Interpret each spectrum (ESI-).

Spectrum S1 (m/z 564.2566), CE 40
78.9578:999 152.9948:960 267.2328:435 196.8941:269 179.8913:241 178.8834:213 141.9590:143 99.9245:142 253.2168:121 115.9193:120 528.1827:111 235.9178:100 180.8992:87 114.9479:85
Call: Best ion formula, uncertain: C25H43NO11P-. Estimated probability 0.57. The spectrum may be mixed. It comes off at 543 s.
Fragment ions: 267.2328 = C17H31O2-; 253.2168 = C16H29O2-; 152.9948 = C3H6O5P-; 78.9578 = O3P-

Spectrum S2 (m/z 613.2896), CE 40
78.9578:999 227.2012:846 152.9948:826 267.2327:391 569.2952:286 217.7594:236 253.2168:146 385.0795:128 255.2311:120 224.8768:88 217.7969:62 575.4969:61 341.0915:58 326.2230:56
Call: Ranked ion formulas (unconfirmed): C27H51O11P2- (79% of fragment height). Precursor loses CO2 to 569.2952. It comes off at 535 s.

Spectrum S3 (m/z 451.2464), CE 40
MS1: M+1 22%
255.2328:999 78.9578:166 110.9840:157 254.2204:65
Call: Ion C21H40O8P-, likely [M-H]- of C21H41O8P; structure open. Class: Glycerophospholipids. Estimated probability 0.77. It comes off at 554 s.
Fragment ions: 255.2328 = C16H31O2-; 110.9840 = CH4O4P-; 78.9578 = O3P-

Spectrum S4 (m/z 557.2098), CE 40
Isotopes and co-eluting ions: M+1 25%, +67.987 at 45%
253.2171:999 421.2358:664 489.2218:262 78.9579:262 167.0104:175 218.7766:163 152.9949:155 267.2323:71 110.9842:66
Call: Ranked ion formulas (unconfirmed): C21H38N2O13P- (75% of fragment height). It comes off at 564 s.

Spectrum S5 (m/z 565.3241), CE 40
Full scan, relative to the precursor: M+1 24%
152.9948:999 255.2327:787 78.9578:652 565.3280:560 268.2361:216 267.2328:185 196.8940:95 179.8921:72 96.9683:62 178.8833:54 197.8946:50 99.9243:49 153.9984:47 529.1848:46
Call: Ranked ion formulas (unconfirmed): C22H54N4O6PS2- (68% of fragment height). It comes off at 546 s.

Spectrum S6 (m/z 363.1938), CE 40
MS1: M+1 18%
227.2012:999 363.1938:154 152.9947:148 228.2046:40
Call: Best ion formula, uncertain: C17H32O6P-. Another ion of the same compound would help confirm this. Estimated probability 0.85. It comes off at 539 s.
Fragment ions: 363.1938 = C17H32O6P- precursor; 227.2012 = C14H27O2-; 152.9947 = C3H6O5P-

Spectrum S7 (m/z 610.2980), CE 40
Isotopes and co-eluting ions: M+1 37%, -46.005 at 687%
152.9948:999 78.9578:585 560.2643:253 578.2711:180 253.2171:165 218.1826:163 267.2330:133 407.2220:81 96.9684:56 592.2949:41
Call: Best ion formula, uncertain: C27H49NO12P-. Estimated probability 0.89. It comes off at 538 s.
Fragment ions: 578.2711 = C26H45NO11P-; 253.2171 = C16H29O2-; 152.9948 = C3H6O5P-; 96.9684 = H2O4P-; 78.9578 = O3P-

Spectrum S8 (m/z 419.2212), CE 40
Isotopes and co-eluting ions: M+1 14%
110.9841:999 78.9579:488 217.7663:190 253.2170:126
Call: Ranked ion formulas (unconfirmed): C20H36O7P- (63% of fragment height). If right, neutral C20H37O7P, [M-H]-. Under C20H36O7P-: peaks explained: 253.2170 C16H29O2-, 110.9841 CH4O4P-, 78.9579 O3P-. It comes off at 570 s.

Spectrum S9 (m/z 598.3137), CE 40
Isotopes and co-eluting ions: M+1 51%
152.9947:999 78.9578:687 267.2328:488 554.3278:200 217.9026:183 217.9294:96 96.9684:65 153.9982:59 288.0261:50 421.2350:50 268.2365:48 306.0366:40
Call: A weak lead: LPS 24:5, C30H50NO9P, [M-H]-. Estimated probability 0.65. It comes off at 572 s.
Fragment ions: 306.0366 = C10H13NO8P-; 288.0261 = C10H11NO7P-; 267.2328 = C17H31O2-; 152.9947 = C3H6O5P-; 96.9684 = H2O4P-; 78.9578 = O3P-

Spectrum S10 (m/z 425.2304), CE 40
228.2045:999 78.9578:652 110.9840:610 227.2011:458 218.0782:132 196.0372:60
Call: Best ion formula, uncertain: C19H38O8P-. Another ion of the same compound would help confirm this. Estimated probability 0.74. The spectrum may be mixed. It comes off at 535 s.
Fragment ions: 227.2011 = C14H27O2-; 110.9840 = CH4O4P-; 78.9578 = O3P-

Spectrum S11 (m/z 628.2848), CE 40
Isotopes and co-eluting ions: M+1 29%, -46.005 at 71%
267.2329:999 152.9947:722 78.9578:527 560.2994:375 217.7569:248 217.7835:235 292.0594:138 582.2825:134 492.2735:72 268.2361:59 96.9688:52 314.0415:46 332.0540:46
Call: Best ion formula, uncertain: C28H48NNaO11P-. Another ion of the same compound would help confirm this. Estimated probability 0.61. It comes off at 571 s.
Fragment ions: 292.0594 = C17H10NO4-; 267.2329 = C17H31O2-; 96.9688 = H2O4P-; 78.9578 = O3P-

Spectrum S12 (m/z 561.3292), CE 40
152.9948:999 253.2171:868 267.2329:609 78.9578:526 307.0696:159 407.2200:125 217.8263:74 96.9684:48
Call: Ranked ion formulas (unconfirmed): C22H50N4O10P- (91% of fragment height). The spectrum may be mixed. It comes off at 534 s.

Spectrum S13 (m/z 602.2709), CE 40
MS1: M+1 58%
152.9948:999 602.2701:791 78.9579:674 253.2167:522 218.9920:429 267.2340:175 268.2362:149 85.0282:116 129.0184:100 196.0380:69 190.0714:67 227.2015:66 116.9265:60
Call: Ion C26H46NNaO11P-, likely [M+Na-2H]- of C26H48NO11P; structure open. Another ion of the same compound would help confirm this. Estimated probability 0.87. It comes off at 533 s.
Fragment ions: 602.2701 = C26H46NNaO11P- precursor; 253.2167 = C16H29O2-; 227.2015 = C14H27O2-; 190.0714 = C7H12NO5-; 129.0184 = C5H5O4-; 85.0282 = C4H5O2-; 78.9579 = O3P-

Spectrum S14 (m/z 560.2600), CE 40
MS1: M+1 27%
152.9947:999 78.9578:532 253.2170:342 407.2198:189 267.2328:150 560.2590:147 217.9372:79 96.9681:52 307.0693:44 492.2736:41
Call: Best ion formula, uncertain: C26H43NO10P-. Another ion of the same compound would help confirm this. Estimated probability 0.57. It comes off at 535 s.
Fragment ions: 560.2590 = C26H43NO10P- precursor; 267.2328 = C17H31O2-; 253.2170 = C16H29O2-; 152.9947 = C3H6O5P-; 96.9681 = H2O4P-; 78.9578 = O3P-

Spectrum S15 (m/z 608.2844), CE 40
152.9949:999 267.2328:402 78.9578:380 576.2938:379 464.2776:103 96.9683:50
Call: Best ion formula, uncertain: C27H47NO12P-. Estimated probability 0.62. The spectrum may be mixed. It comes off at 571 s.
Fragment ions: 464.2776 = C22H43NO7P-; 267.2328 = C17H31O2-; 152.9949 = C3H6O5P-; 96.9683 = H2O4P-; 78.9578 = O3P-

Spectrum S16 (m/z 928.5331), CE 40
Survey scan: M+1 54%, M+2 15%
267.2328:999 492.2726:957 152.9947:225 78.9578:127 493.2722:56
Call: Best ion formula, uncertain: C51H79NO12P-. Another ion of the same compound would help confirm this. Estimated probability 0.66. It comes off at 574 s.
Fragment ions: 267.2328 = C17H31O2-; 152.9947 = C3H6O5P-; 78.9578 = O3P-

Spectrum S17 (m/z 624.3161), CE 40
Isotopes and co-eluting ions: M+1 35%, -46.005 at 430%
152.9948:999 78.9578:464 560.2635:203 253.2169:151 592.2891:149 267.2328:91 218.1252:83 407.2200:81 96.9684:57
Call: Best ion formula, uncertain: C27H49N3O11P-. The selected precursor is its M+2 isotope peak. Estimated probability 0.76. It comes off at 536 s.

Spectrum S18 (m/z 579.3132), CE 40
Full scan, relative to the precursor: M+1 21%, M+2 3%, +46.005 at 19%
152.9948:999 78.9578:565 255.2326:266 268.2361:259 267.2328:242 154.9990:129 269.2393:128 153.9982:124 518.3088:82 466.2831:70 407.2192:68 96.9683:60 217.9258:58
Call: Ion C27H49NO10P-, likely [M-H]- of C27H50NO10P; structure open. The selected precursor is its M+1 isotope peak. Estimated probability 0.89. It comes off at 570 s.

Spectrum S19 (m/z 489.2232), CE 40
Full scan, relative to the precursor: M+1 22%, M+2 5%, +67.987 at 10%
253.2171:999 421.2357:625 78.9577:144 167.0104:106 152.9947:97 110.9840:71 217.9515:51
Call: Ion C21H39NaO9P-, likely [M-H+HCOONa]- of C20H39O7P; structure open. Another ion of the same compound would help confirm this. Estimated probability 0.88. It comes off at 565 s.
Fragment ions: 421.2357 = C20H38O7P-; 253.2171 = C16H29O2-; 78.9577 = O3P-

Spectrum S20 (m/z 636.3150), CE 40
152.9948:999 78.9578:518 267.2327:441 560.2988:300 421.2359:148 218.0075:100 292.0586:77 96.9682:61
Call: A weak lead: PS 23:2;O2, C29H52NO12P, [M-H]-. Estimated probability 0.63. It comes off at 562 s.
Fragment ions: 560.2988 = C27H47NO9P-; 267.2327 = C17H31O2-; 152.9948 = C3H6O5P-; 96.9682 = H2O4P-; 78.9578 = O3P-

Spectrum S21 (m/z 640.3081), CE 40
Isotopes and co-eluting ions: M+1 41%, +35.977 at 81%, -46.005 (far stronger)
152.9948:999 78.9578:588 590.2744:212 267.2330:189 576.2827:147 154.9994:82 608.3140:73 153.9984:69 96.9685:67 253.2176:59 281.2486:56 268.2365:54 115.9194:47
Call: Best ion formula, uncertain: C28H51NO13P-. Another ion of the same compound would help confirm this. Estimated probability 0.64. It comes off at 570 s.
Fragment ions: 281.2486 = C18H33O2-; 152.9948 = C3H6O5P-; 96.9685 = H2O4P-; 78.9578 = O3P-

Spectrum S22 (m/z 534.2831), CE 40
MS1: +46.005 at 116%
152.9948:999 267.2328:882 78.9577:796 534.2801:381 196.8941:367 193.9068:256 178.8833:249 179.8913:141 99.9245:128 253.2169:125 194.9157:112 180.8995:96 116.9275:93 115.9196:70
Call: A weak lead: LPS 19:2, C25H46NO9P, [M-H]-. Estimated probability 0.57. It comes off at 573 s.
Fragment ions: 534.2801 = C25H45NO9P- precursor; 267.2328 = C17H31O2-; 253.2169 = C16H29O2-; 152.9948 = C3H6O5P-; 78.9577 = O3P-

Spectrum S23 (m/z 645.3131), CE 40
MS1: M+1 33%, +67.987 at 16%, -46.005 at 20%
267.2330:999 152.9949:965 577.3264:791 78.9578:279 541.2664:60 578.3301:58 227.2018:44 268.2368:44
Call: Best ion formula, uncertain: C28H51N2NaO11P-. Another ion of the same compound would help confirm this. It comes off at 532 s.

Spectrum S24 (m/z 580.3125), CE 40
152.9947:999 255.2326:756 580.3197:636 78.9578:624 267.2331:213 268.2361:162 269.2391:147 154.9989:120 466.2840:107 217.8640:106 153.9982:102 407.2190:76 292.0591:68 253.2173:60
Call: A weak lead: PS 21:1, C27H50NO10P, [M-H]-. The selected precursor is its M+2 isotope peak. Estimated probability 0.69. It comes off at 575 s.

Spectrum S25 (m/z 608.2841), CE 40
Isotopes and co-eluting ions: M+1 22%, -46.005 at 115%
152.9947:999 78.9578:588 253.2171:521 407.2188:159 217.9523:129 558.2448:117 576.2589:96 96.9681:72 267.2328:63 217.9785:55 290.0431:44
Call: Best ion formula, uncertain: C25H46F3NO10P-. Another ion of the same compound would help confirm this. Estimated probability 0.61. It comes off at 535 s.
Fragment ions: 558.2448 = C24H40F3NO8P-; 267.2328 = C17H31O2-; 253.2171 = C16H29O2-; 96.9681 = H2O4P-; 78.9578 = O3P-

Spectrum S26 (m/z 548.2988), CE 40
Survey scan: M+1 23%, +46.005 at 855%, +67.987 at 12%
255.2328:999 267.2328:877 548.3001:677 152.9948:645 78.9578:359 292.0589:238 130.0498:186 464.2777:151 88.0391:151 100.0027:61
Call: Ranked ion formulas (unconfirmed): C26H47NO9P- (91% of fragment height). If right, neutral C26H48NO9P, [M-H]-. Under C26H47NO9P-: assigned ions: 464.2777 C22H43NO7P-, 267.2328 C17H31O2-, 255.2328 C16H31O2-, 152.9948 C3H6O5P-, 130.0498 C5H8NO3-, 100.0027 C3H2NO3-, 88.0391 C3H6NO2-, 78.9578 O3P-. It comes off at 574 s.

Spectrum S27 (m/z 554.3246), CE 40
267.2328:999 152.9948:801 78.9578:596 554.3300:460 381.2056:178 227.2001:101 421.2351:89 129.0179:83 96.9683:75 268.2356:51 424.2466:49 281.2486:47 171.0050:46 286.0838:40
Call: Ranked ion formulas (unconfirmed): C29H49NO7P- (96% of fragment height). If right, neutral C29H50NO7P, [M-H]-. Under C29H49NO7P-: assigned ions: 281.2486 C18H33O2-, 267.2328 C17H31O2-, 227.2001 C14H27O2-, 171.0050 C3H8O6P-, 152.9948 C3H6O5P-, 129.0179 C5H5O4-, 96.9683 H2O4P-, 78.9578 O3P-. The spectrum may be mixed. It comes off at 569 s.

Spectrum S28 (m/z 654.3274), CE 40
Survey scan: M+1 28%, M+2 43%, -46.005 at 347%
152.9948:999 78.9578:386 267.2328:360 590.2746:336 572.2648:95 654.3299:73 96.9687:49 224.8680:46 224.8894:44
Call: Best ion formula, uncertain: C29H53NO13P-. Estimated probability 0.60. It comes off at 566 s.
Fragment ions: 267.2328 = C17H31O2-; 152.9948 = C3H6O5P-; 96.9687 = H2O4P-; 78.9578 = O3P-

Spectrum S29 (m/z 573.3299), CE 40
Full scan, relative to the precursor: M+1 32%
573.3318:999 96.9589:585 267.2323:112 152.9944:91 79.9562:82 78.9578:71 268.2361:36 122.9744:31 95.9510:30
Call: Ion C26H53O11S-, likely [M-H]- of C26H54O11S; structure open. Estimated probability 0.80. It comes off at 538 s.
Candidates for C26H54O11S [M-H]-, with the chance of each: 0.46 CCCCCCCCCCCCOCCOCCOCCOCCOCCOCCOCCOS(=O)(=O)O; 0.54 not listed
Fragment ions: 573.3318 = C26H53O11S- precursor; 267.2323 = C17H31O2-; 122.9744 = C2H3O4S-; 96.9589 = HO4S-

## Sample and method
Source: Edwardsiella tarda
Instrument: Agilent 6470A
Preparation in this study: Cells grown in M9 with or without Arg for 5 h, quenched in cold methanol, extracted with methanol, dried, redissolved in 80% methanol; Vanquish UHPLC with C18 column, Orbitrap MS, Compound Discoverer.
Material: Bacterial cells
Medium: M9 minimal medium
Time: 5 h
Strain: ATCC 15947
Treatment: control (no arginine)
Data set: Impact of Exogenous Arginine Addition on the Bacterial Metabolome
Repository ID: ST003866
